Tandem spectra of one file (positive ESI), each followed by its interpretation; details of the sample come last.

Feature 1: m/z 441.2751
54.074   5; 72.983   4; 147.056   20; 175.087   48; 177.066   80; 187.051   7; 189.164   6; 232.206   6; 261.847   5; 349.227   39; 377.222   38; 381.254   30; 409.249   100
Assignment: Tentative composition C26H37N2O4+. RT = 3326 s.
Peak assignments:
- 147.056 = C8H7N2O+
- 175.087 = C10H11N2O+
- 177.066 = C9H9N2O2+
- 187.051 = C10H7N2O2+
- 232.206 = C16H26N+
- 349.227 = C20H31NO4+•

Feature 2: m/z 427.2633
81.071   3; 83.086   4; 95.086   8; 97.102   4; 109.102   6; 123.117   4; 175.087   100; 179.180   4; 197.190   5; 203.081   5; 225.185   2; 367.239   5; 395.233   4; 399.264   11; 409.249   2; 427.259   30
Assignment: Small ions: 109.102 C8H13+, 95.086 C7H11+. RT = 3328 s

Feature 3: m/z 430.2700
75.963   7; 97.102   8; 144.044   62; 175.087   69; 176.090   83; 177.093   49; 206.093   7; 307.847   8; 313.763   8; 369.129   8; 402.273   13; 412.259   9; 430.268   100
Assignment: Precursor loses H2O to 412.259. Small ions: 97.102 C7H13+. RT = 3325 s

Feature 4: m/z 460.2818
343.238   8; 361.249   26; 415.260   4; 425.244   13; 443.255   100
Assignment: Formula candidates: C23H39N3NaO5+ 0.14. Precursor loses NH3 to 443.255. RT = 3329 s

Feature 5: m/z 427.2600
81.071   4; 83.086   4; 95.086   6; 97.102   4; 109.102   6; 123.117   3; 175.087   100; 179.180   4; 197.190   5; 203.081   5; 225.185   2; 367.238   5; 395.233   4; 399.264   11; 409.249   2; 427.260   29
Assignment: Tentative composition C25H35N2O4+. A better scan would help confirm this. RT = 3327 s.
Peak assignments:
- 83.086 = C6H11+
- 95.086 = C7H11+
- 109.102 = C8H13+
- 175.087 = C10H11N2O+
- 427.260 = precursor
Possible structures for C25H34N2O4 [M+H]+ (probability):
- 0.10 CCCCCCCCCCCC1=C(O)C(=O)C=C(Nc2ccc(NC(C)=O)cc2)C1=O
- 0.90 not listed

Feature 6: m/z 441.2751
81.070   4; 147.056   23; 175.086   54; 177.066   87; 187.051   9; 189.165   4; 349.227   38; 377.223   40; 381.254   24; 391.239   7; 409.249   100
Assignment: Tentative composition C26H37N2O4+. RT = 3322 s

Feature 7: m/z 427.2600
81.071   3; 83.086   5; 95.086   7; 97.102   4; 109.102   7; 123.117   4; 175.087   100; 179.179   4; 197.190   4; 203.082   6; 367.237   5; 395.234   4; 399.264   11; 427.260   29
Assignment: Small ions: 109.102 C8H13+, 95.086 C7H11+. RT = 3323 s

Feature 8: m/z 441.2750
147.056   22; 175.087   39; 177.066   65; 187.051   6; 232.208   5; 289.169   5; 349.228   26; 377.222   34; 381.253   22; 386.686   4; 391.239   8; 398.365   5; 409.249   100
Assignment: Tentative composition C26H37N2O4+. RT = 3329 s

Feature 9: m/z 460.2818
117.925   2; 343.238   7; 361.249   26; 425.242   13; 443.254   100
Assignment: Formula candidates: C23H39N3NaO5+ 0.13. RT = 3330 s

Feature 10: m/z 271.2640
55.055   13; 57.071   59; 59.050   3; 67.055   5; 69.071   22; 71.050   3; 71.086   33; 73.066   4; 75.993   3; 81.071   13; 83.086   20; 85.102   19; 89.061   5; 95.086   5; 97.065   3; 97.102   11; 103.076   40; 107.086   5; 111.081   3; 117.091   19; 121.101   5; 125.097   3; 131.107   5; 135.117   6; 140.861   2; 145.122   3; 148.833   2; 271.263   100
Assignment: Small ions: 103.076 C5H11O2+, 97.102 C7H13+, 89.061 C4H9O2+, 85.102 C6H13+, 83.086 C6H11+, 73.066 C4H9O+, 71.086 C5H11+. RT = 3330 s

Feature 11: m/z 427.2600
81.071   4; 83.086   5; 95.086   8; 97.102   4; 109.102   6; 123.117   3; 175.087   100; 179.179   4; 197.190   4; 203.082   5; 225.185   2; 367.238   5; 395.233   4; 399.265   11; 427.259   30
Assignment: Formula candidates: C21H41NaO5P+ 0.14. Precursor loses CO to 399.265. Small ions: 109.102 C8H13+, 95.086 C7H11+, 83.086 C6H11+. RT = 3324 s

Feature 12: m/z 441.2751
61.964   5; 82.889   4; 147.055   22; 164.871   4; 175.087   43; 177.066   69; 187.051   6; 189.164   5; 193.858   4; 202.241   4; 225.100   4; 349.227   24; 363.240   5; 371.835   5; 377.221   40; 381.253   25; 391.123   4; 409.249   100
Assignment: Tentative composition C26H37N2O4+. RT = 3325 s

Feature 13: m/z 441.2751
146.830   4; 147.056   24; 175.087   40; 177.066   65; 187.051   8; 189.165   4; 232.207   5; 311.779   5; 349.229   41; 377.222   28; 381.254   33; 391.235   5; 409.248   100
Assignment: Tentative composition C26H37N2O4+. RT = 3324 s

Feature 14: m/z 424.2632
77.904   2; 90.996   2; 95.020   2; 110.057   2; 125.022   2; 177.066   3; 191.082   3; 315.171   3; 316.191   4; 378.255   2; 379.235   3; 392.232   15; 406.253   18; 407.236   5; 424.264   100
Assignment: Precursor loses NH3 to 407.236, H2O to 406.253. RT = 3329 s

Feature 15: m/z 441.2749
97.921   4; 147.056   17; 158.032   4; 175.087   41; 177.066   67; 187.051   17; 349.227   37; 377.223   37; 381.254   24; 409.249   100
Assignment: Tentative composition C26H37N2O4+. RT = 3328 s.
Peak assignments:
- 147.056 = C8H7N2O+
- 175.087 = C10H11N2O+
- 177.066 = C9H9N2O2+
- 187.051 = C10H7N2O2+
- 349.227 = C20H31NO4+•

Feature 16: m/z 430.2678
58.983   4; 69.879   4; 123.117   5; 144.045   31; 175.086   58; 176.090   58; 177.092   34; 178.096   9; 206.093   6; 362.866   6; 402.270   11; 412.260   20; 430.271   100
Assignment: Small ions: 144.045 C9H6NO+, 123.117 C9H15+. RT = 3324 s

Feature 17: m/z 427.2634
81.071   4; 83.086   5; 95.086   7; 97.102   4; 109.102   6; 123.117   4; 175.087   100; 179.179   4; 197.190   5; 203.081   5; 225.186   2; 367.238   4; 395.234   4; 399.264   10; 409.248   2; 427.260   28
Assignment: Small ions: 109.102 C8H13+, 95.086 C7H11+, 83.086 C6H11+. RT = 3321 s

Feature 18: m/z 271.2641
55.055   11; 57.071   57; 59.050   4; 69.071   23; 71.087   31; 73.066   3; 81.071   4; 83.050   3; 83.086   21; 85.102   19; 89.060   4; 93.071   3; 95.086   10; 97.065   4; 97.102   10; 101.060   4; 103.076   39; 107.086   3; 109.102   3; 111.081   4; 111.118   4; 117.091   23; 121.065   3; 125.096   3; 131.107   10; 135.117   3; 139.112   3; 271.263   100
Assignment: Small ions: 131.107 C7H15O2+, 117.091 C6H13O2+, 111.118 C8H15+, 103.076 C5H11O2+, 101.060 C5H9O2+, 97.102 C7H13+, 89.060 C4H9O2+, 85.102 C6H13+, 83.086 C6H11+, 73.066 C4H9O+, 69.071 C5H9+. RT = 3323 s

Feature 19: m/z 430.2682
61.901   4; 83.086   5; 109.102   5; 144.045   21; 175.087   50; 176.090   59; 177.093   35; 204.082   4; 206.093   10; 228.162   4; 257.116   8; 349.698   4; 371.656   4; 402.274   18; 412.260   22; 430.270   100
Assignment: Precursor loses CO to 402.274. Small ions: 144.045 C9H6NO+, 109.102 C8H13+, 83.086 C6H11+. RT = 3322 s

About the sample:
Source: Streptomyces coelicolor
MS platform: Diones UltiMate 3000
Study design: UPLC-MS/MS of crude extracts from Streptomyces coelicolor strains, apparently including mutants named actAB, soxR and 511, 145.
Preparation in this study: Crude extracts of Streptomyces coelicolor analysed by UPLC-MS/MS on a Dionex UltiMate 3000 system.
Dataset: Streptomyces data August 2019
MassIVE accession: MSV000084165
